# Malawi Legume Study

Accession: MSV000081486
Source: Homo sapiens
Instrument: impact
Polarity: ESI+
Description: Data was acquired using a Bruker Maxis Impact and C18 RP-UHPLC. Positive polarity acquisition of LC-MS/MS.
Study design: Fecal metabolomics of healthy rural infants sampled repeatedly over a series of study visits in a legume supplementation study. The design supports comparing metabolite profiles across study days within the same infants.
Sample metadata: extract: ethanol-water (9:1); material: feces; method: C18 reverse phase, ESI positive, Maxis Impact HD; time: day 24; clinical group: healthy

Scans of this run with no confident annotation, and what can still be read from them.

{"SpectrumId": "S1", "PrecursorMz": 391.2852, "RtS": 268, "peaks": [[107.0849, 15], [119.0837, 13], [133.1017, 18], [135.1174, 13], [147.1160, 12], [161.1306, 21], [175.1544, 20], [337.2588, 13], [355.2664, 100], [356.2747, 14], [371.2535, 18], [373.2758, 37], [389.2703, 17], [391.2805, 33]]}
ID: Losses from the precursor: H2O to 373.2758. Main product ions: 373.2758 C24H37O3+, 147.1160 C11H15+, 135.1174 C10H15+, 133.1017 C10H13+, 107.0849 C8H11+. Ion formula C24H39O4+; adduct and structure open.

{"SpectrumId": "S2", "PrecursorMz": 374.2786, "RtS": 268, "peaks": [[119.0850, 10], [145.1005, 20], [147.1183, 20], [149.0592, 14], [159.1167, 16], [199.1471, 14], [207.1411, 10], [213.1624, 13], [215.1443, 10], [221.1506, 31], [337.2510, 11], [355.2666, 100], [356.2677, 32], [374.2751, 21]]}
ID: Low-mass fragments fit 159.1167 C12H15+.

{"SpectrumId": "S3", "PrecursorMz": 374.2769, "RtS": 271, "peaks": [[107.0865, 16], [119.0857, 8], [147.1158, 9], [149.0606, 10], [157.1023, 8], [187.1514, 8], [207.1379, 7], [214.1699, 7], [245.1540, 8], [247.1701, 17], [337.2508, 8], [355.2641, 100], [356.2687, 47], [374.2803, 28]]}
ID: Low-mass fragments fit 157.1023 C12H13+, 119.0857 C9H11+, 107.0865 C8H11+.

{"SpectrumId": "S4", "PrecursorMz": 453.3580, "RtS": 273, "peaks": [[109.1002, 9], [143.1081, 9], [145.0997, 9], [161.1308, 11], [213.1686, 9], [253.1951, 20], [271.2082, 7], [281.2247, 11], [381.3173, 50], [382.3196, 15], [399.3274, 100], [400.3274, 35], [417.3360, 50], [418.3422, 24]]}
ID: Losses from the precursor: 2 H2O to 417.3360, 3 H2O to 399.3274. Tentatively 5beta-cholestane-3alpha,7alpha,12alpha,24,26-pentol, CC(CO)C(O)CCC(C)C1CCC2C3C(O)CC4CC(O)CCC4(C)C3CC(O)C12C or a related isomer (C27H48O5, [M+H]+). Class: Steroids and steroid derivatives.

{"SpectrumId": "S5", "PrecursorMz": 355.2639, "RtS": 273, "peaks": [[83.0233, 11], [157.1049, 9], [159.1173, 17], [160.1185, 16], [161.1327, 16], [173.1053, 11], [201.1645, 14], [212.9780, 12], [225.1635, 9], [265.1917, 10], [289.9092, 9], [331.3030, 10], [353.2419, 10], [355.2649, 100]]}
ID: Best ion formula, uncertain: C24H35O2+.

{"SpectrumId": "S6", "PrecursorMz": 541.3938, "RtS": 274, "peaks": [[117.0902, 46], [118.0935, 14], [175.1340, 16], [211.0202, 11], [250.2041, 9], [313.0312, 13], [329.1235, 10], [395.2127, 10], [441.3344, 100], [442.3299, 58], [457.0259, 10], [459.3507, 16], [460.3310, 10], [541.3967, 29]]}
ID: Ion formula C27H57O10+; adduct and structure open. This scan alone may not settle the call.

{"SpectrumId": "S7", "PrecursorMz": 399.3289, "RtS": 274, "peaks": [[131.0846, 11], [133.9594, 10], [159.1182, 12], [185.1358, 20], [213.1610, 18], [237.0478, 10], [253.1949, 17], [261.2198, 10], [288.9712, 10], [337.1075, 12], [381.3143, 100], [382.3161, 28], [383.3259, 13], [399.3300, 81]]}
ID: Low-mass fragments fit 159.1182 C12H15+. Candidate ion formulas, none certain: C27H43O2+ (score 0.77, explains 32%).

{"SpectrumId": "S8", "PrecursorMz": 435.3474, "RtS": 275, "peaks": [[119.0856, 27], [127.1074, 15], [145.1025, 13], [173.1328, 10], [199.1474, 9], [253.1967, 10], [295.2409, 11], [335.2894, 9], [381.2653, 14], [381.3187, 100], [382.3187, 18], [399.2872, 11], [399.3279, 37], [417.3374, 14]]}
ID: Losses from the precursor: H2O to 417.3374, 2 H2O to 399.3279. Ion formula C27H47O4+; adduct and structure open.

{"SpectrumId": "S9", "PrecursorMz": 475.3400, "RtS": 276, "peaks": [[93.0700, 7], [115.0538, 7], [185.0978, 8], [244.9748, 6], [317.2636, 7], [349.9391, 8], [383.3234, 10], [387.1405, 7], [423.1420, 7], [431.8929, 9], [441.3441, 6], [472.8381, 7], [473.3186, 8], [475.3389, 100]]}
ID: Best ion formula, uncertain: C29H47O5+. This scan alone may not settle the call.

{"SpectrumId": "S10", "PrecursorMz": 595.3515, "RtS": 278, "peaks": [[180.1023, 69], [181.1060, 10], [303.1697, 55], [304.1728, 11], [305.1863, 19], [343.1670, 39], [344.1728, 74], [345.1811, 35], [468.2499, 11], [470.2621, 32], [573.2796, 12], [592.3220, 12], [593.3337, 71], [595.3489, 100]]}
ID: Best ion formula, uncertain: C33H47N4O6+. Class: Tetrapyrroles and derivatives.

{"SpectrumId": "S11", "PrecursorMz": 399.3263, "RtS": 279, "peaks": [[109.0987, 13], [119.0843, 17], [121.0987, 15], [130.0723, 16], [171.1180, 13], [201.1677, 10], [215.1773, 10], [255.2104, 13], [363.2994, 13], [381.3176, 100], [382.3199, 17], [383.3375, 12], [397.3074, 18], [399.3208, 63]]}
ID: Losses from the precursor: H2O to 381.3176. Candidate ion formulas, none certain: C27H43O2+ (score 0.94, explains 41%). Under C27H43O2+: fragment formulas: 381.3176 C27H41O+, 255.2104 C19H27+, 171.1180 C13H15+.

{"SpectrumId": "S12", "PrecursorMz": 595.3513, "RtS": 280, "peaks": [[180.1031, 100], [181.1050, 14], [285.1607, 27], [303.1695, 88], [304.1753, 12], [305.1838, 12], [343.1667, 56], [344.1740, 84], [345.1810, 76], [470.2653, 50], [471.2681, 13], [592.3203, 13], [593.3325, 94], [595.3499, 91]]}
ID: Best ion formula, uncertain: C33H47N4O6+. Class: Tetrapyrroles and derivatives.

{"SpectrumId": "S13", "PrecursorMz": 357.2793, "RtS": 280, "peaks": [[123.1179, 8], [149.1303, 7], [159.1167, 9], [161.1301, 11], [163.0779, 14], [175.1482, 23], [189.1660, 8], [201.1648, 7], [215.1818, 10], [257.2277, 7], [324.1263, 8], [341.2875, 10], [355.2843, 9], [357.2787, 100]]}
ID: Peaks explained: 257.2277 C19H29+, 201.1648 C15H21+, 175.1482 C13H19+, 159.1167 C12H15+, 123.1179 C9H15+. Ion formula C24H37O2+; adduct and structure open.

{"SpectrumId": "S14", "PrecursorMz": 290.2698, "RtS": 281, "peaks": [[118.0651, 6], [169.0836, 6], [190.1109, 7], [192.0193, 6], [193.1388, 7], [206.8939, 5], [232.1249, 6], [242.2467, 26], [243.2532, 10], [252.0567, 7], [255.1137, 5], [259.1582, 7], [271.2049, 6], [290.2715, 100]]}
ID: Ion formula C16H36NO3+; adduct and structure open. This scan alone may not settle the call.

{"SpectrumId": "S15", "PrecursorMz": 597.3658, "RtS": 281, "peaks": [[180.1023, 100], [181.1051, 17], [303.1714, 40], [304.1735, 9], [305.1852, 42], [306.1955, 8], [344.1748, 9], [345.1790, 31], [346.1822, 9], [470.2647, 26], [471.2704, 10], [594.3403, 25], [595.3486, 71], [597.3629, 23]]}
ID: [M+H]+ of C33H48N4O6; best candidate, uncertain: Stercobilinogen, CCC1C(=O)NC(Cc2[nH]c(Cc3[nH]c(CC4NC(=O)C(C)C4CC)c(C)c3CCC(=O)O)c(CCC(=O)O)c2C)C1C.
Chance of each structure for C33H48N4O6 [M+H]+: Stercobilinogen, CCC1C(=O)NC(Cc2[nH]c(Cc3[nH]c(CC4NC(=O)C(C)C4CC)c(C)c3CCC(=O)O)c(CCC(=O)O)c2C)C1C: 0.52 | other: 0.48
